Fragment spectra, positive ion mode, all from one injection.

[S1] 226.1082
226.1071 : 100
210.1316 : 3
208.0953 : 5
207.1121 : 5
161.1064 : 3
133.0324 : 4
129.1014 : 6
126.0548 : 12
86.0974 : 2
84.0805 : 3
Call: Best ion formula, uncertain: C11H16NO4+. A better scan would help confirm this. Elutes at 83 s.

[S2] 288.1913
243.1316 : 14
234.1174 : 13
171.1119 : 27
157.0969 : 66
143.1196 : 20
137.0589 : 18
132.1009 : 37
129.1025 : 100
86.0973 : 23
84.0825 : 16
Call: Ion C13H26N3O4+, likely [M+H]+ of C13H25N3O4; structure open. Class: Carboxylic acids and derivatives. Confidence 0.83. Elutes at 98 s.
Structure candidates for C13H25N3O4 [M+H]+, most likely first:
  Gly-Val-Leu, CC(C)CC(NC(=O)C(NC(=O)CN)C(C)C)C(=O)O 0.09
  Gly-Val-Ile, CCC(C)C(NC(=O)C(NC(=O)CN)C(C)C)C(=O)O 0.06
  something else 0.85
Assigned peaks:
  86.0973 C5H12N+
  129.1025 C6H13N2O+
  132.1009 C6H14NO2+
  137.0589 C8H9O2+
  157.0969 C7H13N2O2+
  171.1119 C8H15N2O2+

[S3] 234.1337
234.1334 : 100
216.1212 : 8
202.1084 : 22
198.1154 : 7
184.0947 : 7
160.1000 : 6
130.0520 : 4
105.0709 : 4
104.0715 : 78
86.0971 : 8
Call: [M+H]+ of C10H19NO5; best candidate, uncertain: Methyl pantothenate, COC(=O)CCNC(=O)C(O)C(C)(C)CO. Class: Carboxylic acids and derivatives. Confidence 0.60. Elutes at 97 s.
Structure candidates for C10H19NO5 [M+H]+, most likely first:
  Methyl pantothenate, COC(=O)CCNC(=O)C(O)C(C)(C)CO 0.60
  something else 0.40
Assigned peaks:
  86.0971 C5H12N+
  104.0715 C4H10NO2+
  105.0709 C8H9+
  202.1084 C9H16NO4+ loss of CH4O
  216.1212 C10H18NO4+ loss of H2O
  234.1334 precursor

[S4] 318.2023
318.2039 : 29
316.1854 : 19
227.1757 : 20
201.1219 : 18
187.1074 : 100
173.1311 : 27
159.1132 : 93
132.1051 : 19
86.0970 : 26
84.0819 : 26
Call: Ion C14H28N3O5+, likely [M+H]+ of C14H27N3O5; structure open. A better scan would help confirm this. Confidence 0.79. Elutes at 98 s.
Assigned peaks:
  84.0819 C5H10N+
  86.0970 C5H12N+
  159.1132 C7H15N2O2+
  173.1311 C13H17+
  187.1074 C8H15N2O3+
  201.1219 C9H17N2O3+
  227.1757 C12H23N2O2+ loss of C2H5NO3
  318.2039 precursor

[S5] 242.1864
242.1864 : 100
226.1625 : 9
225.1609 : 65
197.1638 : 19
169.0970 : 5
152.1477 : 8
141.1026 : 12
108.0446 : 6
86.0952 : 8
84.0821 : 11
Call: Ion C12H24N3O2+, likely [M+H]+ of C12H23N3O2; structure open. Confidence 0.78. Elutes at 81 s.
Structure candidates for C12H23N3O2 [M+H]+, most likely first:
  3-(4-aminobutyl)-6-(2-methylpropyl)piperazine-2,5-dione, CC(C)CC1NC(=O)C(CCCCN)NC1=O 0.37
  3-(4-aminobutyl)-6-[(2S)-butan-2-yl]piperazine-2,5-dione, CCC(C)C1NC(=O)C(CCCCN)NC1=O (in silico) 0.03
  something else 0.60
Assigned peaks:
  86.0952 C5H12N+
  108.0446 C6H6NO+
  141.1026 C7H13N2O+
  169.0970 C8H13N2O2+ loss of C4H11N
  197.1638 C11H21N2O+ loss of CH3NO
  225.1609 C12H21N2O2+ loss of NH3
  242.1864 precursor

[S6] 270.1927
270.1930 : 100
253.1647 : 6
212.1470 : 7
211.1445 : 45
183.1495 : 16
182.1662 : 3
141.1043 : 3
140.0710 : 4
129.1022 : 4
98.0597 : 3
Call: [M+H]+ of C12H23N5O2; a weak lead is cyclo(L-Leu-Arg), CC(C)CC1NC(=O)C(CCCNC(=N)N)NC1=O or something close to it. Class: Carboxylic acids and derivatives. Confidence 0.50. Elutes at 85 s.
Structure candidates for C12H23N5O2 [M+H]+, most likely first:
  cyclo(L-Leu-Arg), CC(C)CC1NC(=O)C(CCCNC(=N)N)NC1=O 0.36
  CCC(C)C1NC(=O)C(CCCNC(=N)N)NC1=O (in silico) 0.08
  something else 0.56
Assigned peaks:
  98.0597 C5H8NO+
  129.1022 C6H13N2O+
  140.0710 C7H10NO2+
  182.1662 C10H20N3+ loss of C2H4N2O2
  183.1495 C10H19N2O+ loss of C2H5N3O
  211.1445 C11H19N2O2+ loss of CH5N3
  253.1647 C12H21N4O2+ loss of NH3
  270.1930 precursor

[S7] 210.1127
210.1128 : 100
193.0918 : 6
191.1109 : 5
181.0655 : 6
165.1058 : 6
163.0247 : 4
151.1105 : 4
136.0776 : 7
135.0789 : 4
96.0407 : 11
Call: Ion C11H16NO3+, likely [M+H]+ of C11H15NO3; structure open. Elutes at 91 s.

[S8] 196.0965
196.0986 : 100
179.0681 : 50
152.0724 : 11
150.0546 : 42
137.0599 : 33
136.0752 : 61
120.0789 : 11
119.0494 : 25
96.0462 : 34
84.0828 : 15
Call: Losses from the precursor: C2H6O to 150.0546, C2H4O2 to 136.0752. Elutes at 81 s.

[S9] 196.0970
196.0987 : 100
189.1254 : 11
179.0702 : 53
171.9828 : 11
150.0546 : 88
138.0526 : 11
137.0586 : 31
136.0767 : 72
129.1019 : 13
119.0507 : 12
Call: Losses from the precursor: NH3 to 179.0702, C2H6O to 150.0546, C2H4O2 to 136.0767. Tentative formulas, best first: C10H14NO3+ (score 0.92, explains 49%). The first would be C10H13NO3 as [M+H]+. If C10H14NO3+: main product ions: 179.0702 C10H11O3+, 150.0546 C8H8NO2+, 137.0586 C8H9O2+, 136.0767 C8H10NO+. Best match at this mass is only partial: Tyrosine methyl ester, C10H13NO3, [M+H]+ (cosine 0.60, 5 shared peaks). Elutes at 82 s.

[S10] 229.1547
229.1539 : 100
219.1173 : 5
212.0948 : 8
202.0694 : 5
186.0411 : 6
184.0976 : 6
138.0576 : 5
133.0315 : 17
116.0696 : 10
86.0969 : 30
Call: Ion C11H21N2O3+, likely [M+H]+ of C11H20N2O3; structure open. Elutes at 80 s.

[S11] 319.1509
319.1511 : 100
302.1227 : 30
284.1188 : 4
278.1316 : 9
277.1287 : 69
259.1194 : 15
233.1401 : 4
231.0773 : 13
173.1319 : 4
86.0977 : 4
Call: Best ion formula, uncertain: C14H19N6O3+. Confidence 0.77. Elutes at 94 s.
Assigned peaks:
  86.0977 C5H12N+
  231.0773 C12H11N2O3+ loss of C2H8N4
  233.1401 C12H17N4O+ loss of C2H2N2O2
  259.1194 C13H15N4O2+ loss of CH4N2O
  277.1287 C13H17N4O3+ loss of CH2N2
  302.1227 C14H16N5O3+ loss of NH3
  319.1511 precursor

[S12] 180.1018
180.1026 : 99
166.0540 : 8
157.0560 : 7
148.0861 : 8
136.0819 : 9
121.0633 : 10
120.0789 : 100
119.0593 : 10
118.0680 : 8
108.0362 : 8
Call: The ion is C10H14NO2+. Elutes at 94 s.

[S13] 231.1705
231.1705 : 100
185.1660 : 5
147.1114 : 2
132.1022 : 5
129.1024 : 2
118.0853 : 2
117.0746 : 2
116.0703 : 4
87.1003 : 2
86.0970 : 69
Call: Ion C11H23N2O3+, likely [M+H]+ of C11H22N2O3; structure open. Class: Carboxylic acids and derivatives. Confidence 1.00. Elutes at 83 s.
Structure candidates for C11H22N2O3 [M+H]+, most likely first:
  CCCCNCC(=O)NC(C(=O)O)C(C)C 0.30
  Leucylvaline, CC(C)CC(N)C(=O)NC(C(=O)O)C(C)C 0.12
  H-Ile-Val-OH, CCC(C)C(N)C(=O)NC(C(=O)O)C(C)C 0.07
  Valylleucine, CC(C)CC(NC(=O)C(N)C(C)C)C(=O)O 0.04
  something else 0.47
Assigned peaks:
  86.0970 C5H12N+
  116.0703 C5H10NO2+
  132.1022 C6H14NO2+ loss of C5H9NO
  185.1660 C10H21N2O+ loss of CH2O2
  231.1705 precursor

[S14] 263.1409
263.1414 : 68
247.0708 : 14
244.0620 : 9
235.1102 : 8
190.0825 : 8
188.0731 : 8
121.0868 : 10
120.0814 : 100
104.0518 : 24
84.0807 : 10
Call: Best ion formula, uncertain: C11H23N2O3S+. This spectrum alone may not be enough to confirm it. Confidence 0.58. Elutes at 92 s.
Structure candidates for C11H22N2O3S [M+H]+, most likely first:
  Leu-met, CSCCC(NC(=O)C(N)CC(C)C)C(=O)O 0.09
  H-Ile-Met-OH, CCC(C)C(N)C(=O)NC(CCSC)C(=O)O 0.03
  something else 0.88
Assigned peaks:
  84.0807 C5H10N+
  104.0518 C4H10NS+
  120.0814 C8H10N+
  188.0731 C8H14NO2S+ loss of C3H9NO
  235.1102 C9H19N2O3S+ loss of C2H4
  263.1414 precursor

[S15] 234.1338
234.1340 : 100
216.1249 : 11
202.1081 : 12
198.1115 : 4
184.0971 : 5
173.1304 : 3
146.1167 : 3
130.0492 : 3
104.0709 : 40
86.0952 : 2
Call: [M+H]+ of C10H19NO5; best candidate, uncertain: Methyl pantothenate, COC(=O)CCNC(=O)C(O)C(C)(C)CO. Class: Carboxylic acids and derivatives. Confidence 0.60. Elutes at 98 s.
Structure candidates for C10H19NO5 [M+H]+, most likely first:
  Methyl pantothenate, COC(=O)CCNC(=O)C(O)C(C)(C)CO 0.60
  something else 0.40
Assigned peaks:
  86.0952 C5H12N+
  104.0709 C4H10NO2+
  130.0492 C5H8NO3+
  146.1167 C7H16NO2+ loss of C3H4O3
  184.0971 C9H14NO3+ loss of CH6O2
  198.1115 C10H16NO3+ loss of 2 H2O
  202.1081 C9H16NO4+ loss of CH4O
  234.1340 precursor

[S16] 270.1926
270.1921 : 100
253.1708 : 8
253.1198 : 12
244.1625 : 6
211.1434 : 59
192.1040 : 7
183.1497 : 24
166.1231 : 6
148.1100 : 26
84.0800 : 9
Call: Best ion formula, uncertain: C12H24N5O2+. Confidence 0.58. Elutes at 83 s.
Structure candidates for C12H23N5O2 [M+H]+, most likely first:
  cyclo(L-Leu-Arg), CC(C)CC1NC(=O)C(CCCNC(=N)N)NC1=O 0.33
  CCC(C)C1NC(=O)C(CCCNC(=N)N)NC1=O (in silico) 0.03
  something else 0.64
Assigned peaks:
  84.0800 C5H10N+
  166.1231 C10H16NO+
  183.1497 C10H19N2O+ loss of C2H5N3O
  211.1434 C11H19N2O2+ loss of CH5N3
  270.1921 precursor

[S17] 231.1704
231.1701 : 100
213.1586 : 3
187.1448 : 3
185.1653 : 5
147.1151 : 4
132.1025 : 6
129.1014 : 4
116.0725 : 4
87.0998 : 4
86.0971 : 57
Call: Ion C11H23N2O3+, likely [M+H]+ of C11H22N2O3; structure open. Confidence 0.96. Elutes at 82 s.
Structure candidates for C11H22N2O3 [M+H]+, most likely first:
  CCCCNCC(=O)NC(C(=O)O)C(C)C 0.30
  Leucylvaline, CC(C)CC(N)C(=O)NC(C(=O)O)C(C)C 0.12
  H-Ile-Val-OH, CCC(C)C(N)C(=O)NC(C(=O)O)C(C)C 0.07
  Valylleucine, CC(C)CC(NC(=O)C(N)C(C)C)C(=O)O 0.04
  something else 0.47
Assigned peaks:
  86.0971 C5H12N+
  129.1014 C6H13N2O+
  132.1025 C6H14NO2+ loss of C5H9NO
  185.1653 C10H21N2O+ loss of CH2O2
  187.1448 C9H19N2O2+ loss of C2H4O
  213.1586 C11H21N2O2+ loss of H2O
  231.1701 precursor

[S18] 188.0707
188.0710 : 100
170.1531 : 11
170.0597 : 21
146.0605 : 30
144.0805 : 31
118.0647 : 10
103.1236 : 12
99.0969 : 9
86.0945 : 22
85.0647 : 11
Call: The ion is C11H10NO2+. Elutes at 88 s.

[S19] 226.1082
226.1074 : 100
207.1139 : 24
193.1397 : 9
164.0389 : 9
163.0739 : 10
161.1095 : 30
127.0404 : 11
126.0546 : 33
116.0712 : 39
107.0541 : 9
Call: Best ion formula, uncertain: C11H16NO4+. A better scan would help confirm this. Elutes at 86 s.

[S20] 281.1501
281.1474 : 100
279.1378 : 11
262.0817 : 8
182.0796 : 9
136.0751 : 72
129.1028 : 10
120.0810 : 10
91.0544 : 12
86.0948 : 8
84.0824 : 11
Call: [M+H]+ of C14H20N2O4; a weak lead is Tyrosyl-Valine, CC(C)C(NC(=O)C(N)Cc1ccc(O)cc1)C(=O)O or something close to it. Class: Carboxylic acids and derivatives. Confidence 0.58. Elutes at 81 s.
Structure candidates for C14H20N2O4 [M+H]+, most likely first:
  Tyrosyl-Valine, CC(C)C(NC(=O)C(N)Cc1ccc(O)cc1)C(=O)O 0.10
  something else 0.90
Assigned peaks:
  91.0544 C7H7+
  120.0810 C8H10N+
  129.1028 C6H13N2O+
  136.0751 C8H10NO+
  182.0796 C9H12NO3+ loss of C5H9NO
  281.1474 precursor

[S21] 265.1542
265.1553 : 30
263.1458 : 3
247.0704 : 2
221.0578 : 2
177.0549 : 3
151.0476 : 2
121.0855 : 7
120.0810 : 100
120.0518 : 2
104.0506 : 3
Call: Likely Phenylalanylvaline, CC(C)C(NC(=O)C(N)Cc1ccccc1)C(=O)O or a close isomer (C14H20N2O3, [M+H]+). Class: Carboxylic acids and derivatives. Confidence 0.78. Elutes at 93 s.
Structure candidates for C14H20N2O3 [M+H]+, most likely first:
  Phenylalanylvaline, CC(C)C(NC(=O)C(N)Cc1ccccc1)C(=O)O 0.78
  something else 0.22
Assigned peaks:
  120.0810 C8H10N+
  265.1553 precursor

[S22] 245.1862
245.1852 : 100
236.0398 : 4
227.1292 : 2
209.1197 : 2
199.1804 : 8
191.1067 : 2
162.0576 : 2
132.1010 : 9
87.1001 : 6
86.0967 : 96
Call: Ion C12H25N2O3+, likely [M+H]+ of C12H24N2O3; structure open. Class: Carboxylic acids and derivatives. A better scan would help confirm this. Confidence 0.83. Elutes at 97 s.
Structure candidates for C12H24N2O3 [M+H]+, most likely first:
  Leucylleucine, CC(C)CC(N)C(=O)NC(CC(C)C)C(=O)O 0.23
  H-Leu-Ile-OH, CCC(C)C(NC(=O)C(N)CC(C)C)C(=O)O 0.06
  H-Ile-Leu-OH, CCC(C)C(N)C(=O)NC(CC(C)C)C(=O)O 0.03
  something else 0.68
Assigned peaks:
  86.0967 C5H12N+
  132.1010 C6H14NO2+
  199.1804 C11H23N2O+ loss of CH2O2
  245.1852 precursor

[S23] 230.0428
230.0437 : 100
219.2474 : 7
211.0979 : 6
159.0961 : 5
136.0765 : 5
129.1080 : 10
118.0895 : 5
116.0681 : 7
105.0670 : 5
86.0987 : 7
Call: Best ion formula, uncertain: C10H9NNaO4+. Another ion of the same compound would help confirm this. Elutes at 96 s.

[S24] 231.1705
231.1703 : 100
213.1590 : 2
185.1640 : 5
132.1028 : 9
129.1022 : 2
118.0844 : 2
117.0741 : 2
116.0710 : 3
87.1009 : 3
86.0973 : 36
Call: Ion C11H23N2O3+, likely [M+H]+ of C11H22N2O3; structure open. Class: Carboxylic acids and derivatives. Confidence 0.99. Elutes at 85 s.
Structure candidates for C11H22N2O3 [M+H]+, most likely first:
  CCCCNCC(=O)NC(C(=O)O)C(C)C 0.30
  Leucylvaline, CC(C)CC(N)C(=O)NC(C(=O)O)C(C)C 0.12
  H-Ile-Val-OH, CCC(C)C(N)C(=O)NC(C(=O)O)C(C)C 0.07
  Valylleucine, CC(C)CC(NC(=O)C(N)C(C)C)C(=O)O 0.04
  something else 0.47
Assigned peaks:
  86.0973 C5H12N+
  116.0710 C5H10NO2+
  129.1022 C6H13N2O+
  132.1028 C6H14NO2+ loss of C5H9NO
  185.1640 C10H21N2O+ loss of CH2O2
  213.1590 C11H21N2O2+ loss of H2O
  231.1703 precursor

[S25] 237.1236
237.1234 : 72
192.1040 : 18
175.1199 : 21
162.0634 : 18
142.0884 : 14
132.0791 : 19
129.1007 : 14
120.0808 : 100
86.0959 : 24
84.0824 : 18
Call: Ion C12H17N2O3+, likely [M+H]+ of C12H16N2O3; structure open. Confidence 0.82. Elutes at 81 s.
Assigned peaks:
  86.0959 C5H12N+
  120.0808 C8H10N+
  237.1234 precursor

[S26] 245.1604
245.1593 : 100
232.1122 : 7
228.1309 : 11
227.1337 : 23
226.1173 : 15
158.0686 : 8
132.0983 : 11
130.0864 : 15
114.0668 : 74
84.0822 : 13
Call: Best ion formula, uncertain: C10H21N4O3+. Class: Carboxylic acids and derivatives. Confidence 0.71. Elutes at 90 s.
Assigned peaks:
  114.0668 C4H8N3O+
  130.0864 C6H12NO2+
  245.1593 precursor

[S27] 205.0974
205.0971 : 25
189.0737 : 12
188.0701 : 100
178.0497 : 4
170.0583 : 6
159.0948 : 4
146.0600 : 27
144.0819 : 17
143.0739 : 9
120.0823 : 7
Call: [M+H]+ of C11H12N2O2, probably Tryptophan, NC(Cc1c[nH]c2ccccc12)C(=O)O. Class: Indoles and derivatives. Confidence 0.81. Elutes at 83 s.
Structure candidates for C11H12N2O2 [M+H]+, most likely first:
  Tryptophan, NC(Cc1c[nH]c2ccccc12)C(=O)O 0.81
  something else 0.19
Assigned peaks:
  144.0819 C10H10N+ loss of CH3NO2
  146.0600 C9H8NO+ loss of C2H5NO
  188.0701 C11H10NO2+ loss of NH3
  205.0971 precursor

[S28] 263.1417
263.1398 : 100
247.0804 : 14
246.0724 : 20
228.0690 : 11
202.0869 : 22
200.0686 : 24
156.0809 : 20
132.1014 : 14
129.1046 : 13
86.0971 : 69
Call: Low-mass fragments fit 86.0971 C5H12N+. Possible markers: 86.0971 (leucine or isoleucine immonium). Elutes at 89 s.

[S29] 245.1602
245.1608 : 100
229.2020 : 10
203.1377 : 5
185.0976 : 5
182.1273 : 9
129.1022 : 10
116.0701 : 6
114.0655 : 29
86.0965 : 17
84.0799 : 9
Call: Best ion formula, uncertain: C10H21N4O3+. Class: Carboxylic acids and derivatives. Confidence 0.63. Elutes at 89 s.
Assigned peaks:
  84.0799 C5H10N+
  86.0965 C5H12N+
  114.0655 C4H8N3O+
  129.1022 C6H13N2O+
  182.1273 C9H16N3O+ loss of CH5NO2
  203.1377 C9H19N2O3+ loss of CH2N2
  245.1608 precursor

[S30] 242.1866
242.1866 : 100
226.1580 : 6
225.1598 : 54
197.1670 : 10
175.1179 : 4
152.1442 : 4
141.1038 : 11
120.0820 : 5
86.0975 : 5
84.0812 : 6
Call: Ion C12H24N3O2+, likely [M+H]+ of C12H23N3O2; structure open. A better scan would help confirm this. Confidence 0.72. Elutes at 83 s.
Structure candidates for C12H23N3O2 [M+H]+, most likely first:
  3-(4-aminobutyl)-6-(2-methylpropyl)piperazine-2,5-dione, CC(C)CC1NC(=O)C(CCCCN)NC1=O 0.27
  something else 0.73
Assigned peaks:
  84.0812 C5H10N+
  86.0975 C5H12N+
  120.0820 C8H10N+
  152.1442 C10H18N+ loss of C2H6N2O2
  225.1598 C12H21N2O2+ loss of NH3
  242.1866 precursor

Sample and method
Source: Mus musculus
MS platform: maXis
Treatment: control with PIC
Material: cecum
Title: CalTech murine model autism study
